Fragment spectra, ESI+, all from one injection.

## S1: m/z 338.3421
strong (over 10%) | 256.2635 [C16H34NO+ (C6H10 lost)] 257.2669 338.3417 [precursor]
weak (up to 10%) | 88.0757 [C4H10NO+]
Identity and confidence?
Likely N-cyclohexylhexadecanamide, CCCCCCCCCCCCCCCC(=O)NC1CCCCC1 or a close isomer (C22H43NO, [M+H]+). Class: Fatty Acyls. Retention time: 8.4 min.
Ranked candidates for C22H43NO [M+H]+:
- N-cyclohexylhexadecanamide, CCCCCCCCCCCCCCCC(=O)NC1CCCCC1 (75%)
- none of these (25%)

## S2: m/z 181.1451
strong (over 10%) | 70.0655 [C4H8N+ (C5H9N3 lost)] 97.0762 [C5H9N2+ (C4H8N2 lost)] 110.0716 [C5H8N3+ (C4H9N lost)] 112.0871 [C5H10N3+ (C4H7N lost)] 116.9721 122.0715 [C6H8N3+ (C3H9N lost)] 123.0921 [C7H11N2+ (C2H6N2 lost)] 136.0874 [C7H10N3+ (C2H7N lost)] 138.1031 [C7H12N3+ (C2H5N lost)] 139.0619 139.0982 [C6H11N4+ (C3H6 lost)] 139.9882 164.1185 [C9H14N3+ (NH3 lost)] 181.1451 [precursor]
Which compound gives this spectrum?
Best ion formula, uncertain: C9H17N4+. Retention time: 8.5 min.

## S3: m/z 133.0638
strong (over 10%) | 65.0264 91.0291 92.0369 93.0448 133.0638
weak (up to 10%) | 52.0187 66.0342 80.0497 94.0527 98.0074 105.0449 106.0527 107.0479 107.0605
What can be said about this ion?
Precursor loses HCN to 106.0527. Low-mass fragments fit 105.0449 C6H5N2+, 93.0448 C5H5N2+, 91.0291 C5H3N2+, 66.0342 C4H4N+. No confident formula. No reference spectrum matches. Retention time: 8.5 min.

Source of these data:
Acquired on: Q Exactive
Run type: pooled QC
Project: Nicotine Feeding Response Metabolomics
Keywords: nicotine, untargetted metabolomics
